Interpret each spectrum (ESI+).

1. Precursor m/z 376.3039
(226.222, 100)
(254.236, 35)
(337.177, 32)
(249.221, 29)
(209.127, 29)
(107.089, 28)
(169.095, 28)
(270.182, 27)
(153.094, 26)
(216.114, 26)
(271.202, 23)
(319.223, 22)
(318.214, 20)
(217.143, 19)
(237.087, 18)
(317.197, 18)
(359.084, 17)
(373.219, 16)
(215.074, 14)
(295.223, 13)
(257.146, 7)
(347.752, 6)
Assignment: Best ion formula, uncertain: C20H42NO5+. A better scan would help confirm this. It comes off at 326 s.

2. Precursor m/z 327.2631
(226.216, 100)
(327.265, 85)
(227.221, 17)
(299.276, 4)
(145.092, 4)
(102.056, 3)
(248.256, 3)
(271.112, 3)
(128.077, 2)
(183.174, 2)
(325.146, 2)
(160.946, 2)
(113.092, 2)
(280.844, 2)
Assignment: Best ion formula, uncertain: C18H35N2O3+. A better scan would help confirm this. Estimated probability 0.73. It comes off at 328 s.
Peak assignments: 226.216 = C14H28NO+ loss of C4H7NO2; 327.265 = C18H35N2O3+ precursor

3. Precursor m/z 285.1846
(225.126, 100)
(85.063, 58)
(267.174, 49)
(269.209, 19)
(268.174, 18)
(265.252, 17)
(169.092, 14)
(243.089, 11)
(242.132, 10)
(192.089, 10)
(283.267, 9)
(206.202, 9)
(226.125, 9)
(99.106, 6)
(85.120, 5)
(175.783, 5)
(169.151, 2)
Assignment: C19H25O2+; most likely C19H24O2 as [M+H]+. No structure assigned. A better scan would help confirm this. Estimated probability 0.82. It comes off at 329 s.
Ranked candidates for C19H24O2 [M+H]+: Methyltrienolone, CC1(O)CCC2C3CCC4=CC(=O)CCC4=C3C=CC21C: 35%; CC1(O)CCC2C3CCC4=CCC(=O)CC4=C3C=CC21C: 9%; CC1CC2C3CCC4=CC(=O)CCC4=C3C=CC2(C)C1O: 5%; not listed: 51%
Peak assignments: 225.126 = C16H17O+ loss of C3H8O; 267.174 = C19H23O+ loss of H2O

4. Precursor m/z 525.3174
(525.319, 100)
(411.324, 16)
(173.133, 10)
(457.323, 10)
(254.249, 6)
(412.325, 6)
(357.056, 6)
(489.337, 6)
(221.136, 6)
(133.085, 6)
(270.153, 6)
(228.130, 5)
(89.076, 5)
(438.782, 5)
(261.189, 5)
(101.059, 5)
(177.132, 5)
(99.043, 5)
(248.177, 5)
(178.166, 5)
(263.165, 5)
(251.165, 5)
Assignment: Best ion formula, uncertain: C30H46NaO6+. Another ion of the same compound would help confirm this. Estimated probability 0.85. It comes off at 329 s.
Peak assignments: 101.059 = C5H9O2+; 173.133 = C13H17+; 251.165 = C15H23O3+; 263.165 = C16H23O3+; 525.319 = C30H46NaO6+ precursor

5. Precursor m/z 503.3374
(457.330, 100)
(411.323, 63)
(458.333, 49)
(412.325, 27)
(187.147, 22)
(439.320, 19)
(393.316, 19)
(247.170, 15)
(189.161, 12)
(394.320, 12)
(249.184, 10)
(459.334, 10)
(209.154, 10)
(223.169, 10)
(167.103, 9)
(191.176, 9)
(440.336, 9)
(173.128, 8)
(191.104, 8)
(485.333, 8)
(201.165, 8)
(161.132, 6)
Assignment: C30H47O6+; most likely C30H46O6 as [M+H]+. No structure assigned. Estimated probability 0.85. It comes off at 330 s.
Ranked candidates for C30H46O6 [M+H]+: CC1(C)CCC2(C(=O)O)CCC3(C)C(=CCC4C(C)(CC(=O)O)C(C(C)(C)C(=O)O)CCC43C)C2C1: 14%; Medicagenic acid, CC1(C)CCC2(C(=O)O)CCC3(C)C(=CCC4C5(C)CC(O)C(O)C(C)(C(=O)O)C5CCC43C)C2C1: 8%; C=C(C)C1CCC2(C(=O)O)CCC3(C)C(CCC4C(C)(CC(=O)O)C(C(C)(C)C(=O)O)CCC43C)C12: 4%; not listed: 74%
Peak assignments: 161.132 = C12H17+; 187.147 = C14H19+; 201.165 = C15H21+; 209.154 = C13H21O2+; 223.169 = C14H23O2+; 247.170 = C16H23O2+; 249.184 = C16H25O2+; 393.316 = C28H41O+ loss of C2H6O5; 411.323 = C28H43O2+ loss of C2H4O4; 439.320 = C29H43O3+ loss of CH2O2 + H2O; 457.330 = C29H45O4+ loss of CH2O2

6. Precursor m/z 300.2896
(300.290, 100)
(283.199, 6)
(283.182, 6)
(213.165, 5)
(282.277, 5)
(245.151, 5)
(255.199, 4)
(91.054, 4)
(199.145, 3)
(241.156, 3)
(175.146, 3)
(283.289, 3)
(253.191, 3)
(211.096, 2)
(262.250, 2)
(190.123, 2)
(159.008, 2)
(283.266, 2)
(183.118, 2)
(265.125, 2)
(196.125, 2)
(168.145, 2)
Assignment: Ion formula C18H38NO2+; adduct and structure open. It comes off at 331 s.

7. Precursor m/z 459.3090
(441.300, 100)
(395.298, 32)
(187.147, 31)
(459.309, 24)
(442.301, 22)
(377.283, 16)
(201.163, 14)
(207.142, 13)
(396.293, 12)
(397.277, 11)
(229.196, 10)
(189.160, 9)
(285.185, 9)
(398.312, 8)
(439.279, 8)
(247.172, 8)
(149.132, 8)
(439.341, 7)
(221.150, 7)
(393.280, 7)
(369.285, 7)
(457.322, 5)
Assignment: Best ion formula, uncertain: C28H43O5+. A better scan would help confirm this. Estimated probability 0.78. It comes off at 331 s.
Peak assignments: 149.132 = C11H17+; 187.147 = C14H19+; 201.163 = C15H21+; 229.196 = C17H25+; 247.172 = C16H23O2+; 285.185 = C19H25O2+ loss of C9H18O3; 377.283 = C27H37O+ loss of CH6O4; 393.280 = C27H37O2+ loss of CH6O3; 395.298 = C27H39O2+ loss of CH2O2 + H2O; 397.277 = C26H37O3+ loss of C2H6O2; 441.300 = C28H41O4+ loss of H2O; 459.309 = C28H43O5+ precursor

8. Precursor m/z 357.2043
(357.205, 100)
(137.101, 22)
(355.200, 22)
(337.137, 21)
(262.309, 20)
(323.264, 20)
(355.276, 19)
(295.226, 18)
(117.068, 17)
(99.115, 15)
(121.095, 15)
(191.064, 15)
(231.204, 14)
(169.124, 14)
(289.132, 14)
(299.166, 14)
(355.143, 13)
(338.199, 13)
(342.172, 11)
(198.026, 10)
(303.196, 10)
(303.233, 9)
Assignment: Best ion formula, uncertain: C20H30NaO4+. Another ion of the same compound would help confirm this. Much of the strong signal is not assigned to this ion. It comes off at 331 s.

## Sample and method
Species: Homo sapiens
MS platform: maXis
Preparation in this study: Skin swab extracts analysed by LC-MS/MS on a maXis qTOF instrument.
Study design: Skin swab extracts from human subjects, including lesions, were analysed by LC-MS/MS for untargeted metabolomics. Swabs were arranged on two plates, with blanks, pooled QCs, saline and lotion controls.
This injection: material: skin swab extract
Title: skin swabs
